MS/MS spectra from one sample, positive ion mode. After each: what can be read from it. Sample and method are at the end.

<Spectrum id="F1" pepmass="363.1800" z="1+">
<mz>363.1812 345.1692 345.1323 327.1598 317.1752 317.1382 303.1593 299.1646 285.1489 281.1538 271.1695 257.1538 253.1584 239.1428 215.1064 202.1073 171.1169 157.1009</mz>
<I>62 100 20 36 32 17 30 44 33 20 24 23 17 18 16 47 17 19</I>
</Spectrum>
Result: Ion C20H27O6+, likely [M+H]+ of C20H26O6; structure open. Confidence 0.92. tR 404 s.
Peaks: m/z 157.1009 C12H13+; m/z 171.1169 C13H15+ loss of C7H12O6; m/z 257.1538 C17H21O2+ loss of C3H6O4; m/z 271.1695 C18H23O2+ loss of C2H4O4; m/z 281.1538 C19H21O2+ loss of CH6O4; m/z 285.1489 C18H21O3+ loss of C2H6O3; m/z 299.1646 C19H23O3+ loss of CH2O2 + H2O; m/z 303.1593 C18H23O4+ loss of C2H4O2; m/z 317.1752 C19H25O4+ loss of CH2O2; m/z 327.1598 C20H23O4+ loss of 2 H2O; m/z 363.1812 precursor

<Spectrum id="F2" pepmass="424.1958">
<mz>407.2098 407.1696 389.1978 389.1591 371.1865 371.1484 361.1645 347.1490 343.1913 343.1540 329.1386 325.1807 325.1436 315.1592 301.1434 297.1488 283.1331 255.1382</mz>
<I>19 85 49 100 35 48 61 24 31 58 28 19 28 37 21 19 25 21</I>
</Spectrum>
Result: Ion C21H30NO8+, likely [M+NH4]+ of C21H26O8; structure open. tR 398 s.

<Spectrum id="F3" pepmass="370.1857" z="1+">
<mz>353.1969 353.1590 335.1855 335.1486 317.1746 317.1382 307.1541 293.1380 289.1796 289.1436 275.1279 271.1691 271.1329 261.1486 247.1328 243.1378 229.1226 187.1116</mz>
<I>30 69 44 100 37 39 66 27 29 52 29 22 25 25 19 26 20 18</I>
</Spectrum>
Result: Ion C18H28NO7+, likely [M+NH4]+ of C18H24O7; structure open. tR 409 s.

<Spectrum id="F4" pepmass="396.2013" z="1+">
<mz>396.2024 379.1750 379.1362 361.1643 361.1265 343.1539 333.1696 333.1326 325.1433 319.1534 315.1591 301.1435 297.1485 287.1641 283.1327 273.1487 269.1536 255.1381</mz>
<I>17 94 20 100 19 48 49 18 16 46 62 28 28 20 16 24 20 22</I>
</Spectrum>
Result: Ion C20H30NO7+, likely [M+NH4]+ of C20H26O7; structure open. tR 409 s.

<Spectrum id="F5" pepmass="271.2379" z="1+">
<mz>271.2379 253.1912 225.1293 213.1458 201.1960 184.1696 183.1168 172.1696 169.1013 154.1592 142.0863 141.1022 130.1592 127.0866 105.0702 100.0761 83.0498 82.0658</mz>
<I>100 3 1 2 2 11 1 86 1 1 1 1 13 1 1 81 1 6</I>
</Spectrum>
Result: Ion C15H31N2O2+, likely [M+H]+ of C15H30N2O2; structure open. Confidence 0.85. tR 402 s.
Peaks: m/z 82.0658 C5H8N+ loss of C10H23NO2; m/z 100.0761 C5H10NO+ loss of C10H21NO; m/z 130.1592 C8H20N+ loss of C7H11NO2; m/z 172.1696 C10H22NO+ loss of C5H9NO; m/z 184.1696 C11H22NO+ loss of C4H9NO; m/z 271.2379 precursor

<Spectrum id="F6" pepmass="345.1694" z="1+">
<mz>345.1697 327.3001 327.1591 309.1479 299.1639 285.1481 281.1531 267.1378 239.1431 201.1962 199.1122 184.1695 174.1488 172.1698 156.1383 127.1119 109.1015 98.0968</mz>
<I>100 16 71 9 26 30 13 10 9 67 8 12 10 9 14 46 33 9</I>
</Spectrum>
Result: Ion formula C20H25O5+; adduct and structure open. tR 408 s.

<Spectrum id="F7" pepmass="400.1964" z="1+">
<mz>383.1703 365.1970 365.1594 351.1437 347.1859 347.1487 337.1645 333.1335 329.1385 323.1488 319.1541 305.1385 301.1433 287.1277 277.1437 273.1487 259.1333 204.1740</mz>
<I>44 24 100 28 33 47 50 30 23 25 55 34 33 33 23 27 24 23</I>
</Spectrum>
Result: Ion C19H30NO8+, likely [M+NH4]+ of C19H26O8; structure open. Confidence 0.96. tR 408 s.
Peaks: m/z 259.1333 C16H19O3+ loss of C3H11NO5; m/z 273.1487 C17H21O3+ loss of C2H9NO5; m/z 277.1437 C16H21O4+ loss of C3H9NO4; m/z 287.1277 C17H19O4+ loss of C2H11NO4; m/z 305.1385 C17H21O5+ loss of C2H9NO3; m/z 319.1541 C18H23O5+ loss of CH7NO3; m/z 329.1385 C19H21O5+ loss of H9NO3; m/z 333.1335 C18H21O6+ loss of CH9NO2; m/z 337.1645 C18H25O6+ loss of CH5NO2; m/z 383.1703 C19H27O8+ loss of NH3

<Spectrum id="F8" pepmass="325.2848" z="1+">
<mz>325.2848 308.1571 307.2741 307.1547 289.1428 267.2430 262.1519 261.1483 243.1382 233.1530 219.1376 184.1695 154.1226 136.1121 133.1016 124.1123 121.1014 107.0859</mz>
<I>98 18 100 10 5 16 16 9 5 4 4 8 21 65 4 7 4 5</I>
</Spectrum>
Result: Ion C19H37N2O2+, likely [M+H]+ of C19H36N2O2; structure open. tR 409 s.

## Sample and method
Source given for the study: environmental samples
MS platform: Q Exactive
Preparation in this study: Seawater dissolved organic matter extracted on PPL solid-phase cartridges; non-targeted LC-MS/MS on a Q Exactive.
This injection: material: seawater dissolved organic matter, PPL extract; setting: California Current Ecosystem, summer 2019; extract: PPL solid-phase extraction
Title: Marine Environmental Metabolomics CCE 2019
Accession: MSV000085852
